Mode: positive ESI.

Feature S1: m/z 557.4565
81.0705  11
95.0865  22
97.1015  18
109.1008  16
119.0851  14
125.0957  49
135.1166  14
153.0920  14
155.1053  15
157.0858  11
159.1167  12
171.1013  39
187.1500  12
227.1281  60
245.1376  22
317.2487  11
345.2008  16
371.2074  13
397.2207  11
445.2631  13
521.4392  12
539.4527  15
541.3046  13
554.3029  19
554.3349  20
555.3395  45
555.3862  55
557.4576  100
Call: Ion formula probably C36H61O4+. This scan alone may not settle the call. RT = 429 s

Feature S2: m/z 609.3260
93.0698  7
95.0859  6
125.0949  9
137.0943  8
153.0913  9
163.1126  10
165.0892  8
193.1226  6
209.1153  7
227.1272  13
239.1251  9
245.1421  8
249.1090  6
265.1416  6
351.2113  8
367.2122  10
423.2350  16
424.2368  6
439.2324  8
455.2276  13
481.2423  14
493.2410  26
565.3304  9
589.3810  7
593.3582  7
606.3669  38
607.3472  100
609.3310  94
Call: Small ions: 93.0698 C7H9+. No formula scored well. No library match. RT = 430 s

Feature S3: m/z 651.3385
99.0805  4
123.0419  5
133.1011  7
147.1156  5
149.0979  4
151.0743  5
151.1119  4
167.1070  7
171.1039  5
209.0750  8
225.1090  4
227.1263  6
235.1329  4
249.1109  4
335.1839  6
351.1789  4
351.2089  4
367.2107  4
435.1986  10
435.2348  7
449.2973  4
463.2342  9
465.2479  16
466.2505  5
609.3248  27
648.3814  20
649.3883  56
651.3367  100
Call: Small ions: 151.1119 C10H15O+, 133.1011 C10H13+, 99.0805 C6H11O+. No formula scored well. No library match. RT = 431 s

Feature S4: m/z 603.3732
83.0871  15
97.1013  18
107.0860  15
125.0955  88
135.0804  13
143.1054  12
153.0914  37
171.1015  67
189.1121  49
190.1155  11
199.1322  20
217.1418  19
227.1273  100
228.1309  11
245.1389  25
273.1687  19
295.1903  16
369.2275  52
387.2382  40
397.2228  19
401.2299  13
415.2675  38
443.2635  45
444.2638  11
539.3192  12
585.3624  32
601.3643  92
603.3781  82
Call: Mass differences fit H2O to 585.3624. Small ions: 171.1015 C9H15O3+, 135.0804 C9H11O+, 125.0955 C8H13O+, 97.1013 C7H13+. No formula scored well. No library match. RT = 431 s

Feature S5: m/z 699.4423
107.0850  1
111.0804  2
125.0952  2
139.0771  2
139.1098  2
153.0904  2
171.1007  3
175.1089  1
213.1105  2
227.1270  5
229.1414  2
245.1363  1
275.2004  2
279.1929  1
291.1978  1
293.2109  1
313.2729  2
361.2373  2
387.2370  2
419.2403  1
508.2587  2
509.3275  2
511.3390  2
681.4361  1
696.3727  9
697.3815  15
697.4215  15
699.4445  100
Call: Small ions: 111.0804 C7H11O+, 107.0850 C8H11+. No formula scored well. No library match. RT = 432 s

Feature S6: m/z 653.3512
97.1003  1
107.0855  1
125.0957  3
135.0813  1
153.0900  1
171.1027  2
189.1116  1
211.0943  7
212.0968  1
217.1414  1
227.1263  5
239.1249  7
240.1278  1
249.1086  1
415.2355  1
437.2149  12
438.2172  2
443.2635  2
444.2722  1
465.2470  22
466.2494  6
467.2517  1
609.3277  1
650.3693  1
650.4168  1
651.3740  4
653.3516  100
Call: Ion formula probably C32H54NaO12+. RT = 433 s.
Annotated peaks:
- m/z 125.0957 C8H13O+
- m/z 189.1116 C9H17O4+
- m/z 211.0943 C9H16NaO4+
- m/z 239.1249 C11H20NaO4+
- m/z 437.2149 C21H34NaO8+
- m/z 443.2635 C23H39O8+
- m/z 465.2470 C25H37O8+ (C7H17NaO4 lost)
- m/z 653.3516 precursor

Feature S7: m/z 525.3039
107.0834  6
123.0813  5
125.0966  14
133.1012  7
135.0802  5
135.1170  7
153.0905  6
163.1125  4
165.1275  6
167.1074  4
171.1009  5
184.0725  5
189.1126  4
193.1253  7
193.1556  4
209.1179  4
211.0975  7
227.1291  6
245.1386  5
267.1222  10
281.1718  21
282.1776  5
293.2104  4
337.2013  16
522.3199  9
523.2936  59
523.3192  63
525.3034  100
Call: Small ions: 171.1009 C9H15O3+, 165.1275 C11H17O+, 135.1170 C10H15+, 135.0802 C9H11O+, 133.1012 C10H13+. No formula scored well. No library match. RT = 434 s

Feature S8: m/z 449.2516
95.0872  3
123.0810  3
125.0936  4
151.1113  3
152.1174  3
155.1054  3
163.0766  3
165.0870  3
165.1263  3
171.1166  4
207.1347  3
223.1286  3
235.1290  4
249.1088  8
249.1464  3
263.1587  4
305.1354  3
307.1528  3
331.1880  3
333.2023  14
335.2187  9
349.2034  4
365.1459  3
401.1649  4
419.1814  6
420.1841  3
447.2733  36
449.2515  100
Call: Small ions: 171.1166 C13H15+, 151.1113 C10H15O+. No formula scored well. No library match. RT = 434 s

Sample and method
Organism or sample type: Homo sapiens
Mass spectrometer: maXis
Preparation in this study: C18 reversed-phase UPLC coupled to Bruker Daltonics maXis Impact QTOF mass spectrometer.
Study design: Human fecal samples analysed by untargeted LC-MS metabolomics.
Run details: method: C18 reversed-phase UPLC, Bruker maXis Impact QTOF; material: feces
Dataset: ONR - Human- QTOF
Repository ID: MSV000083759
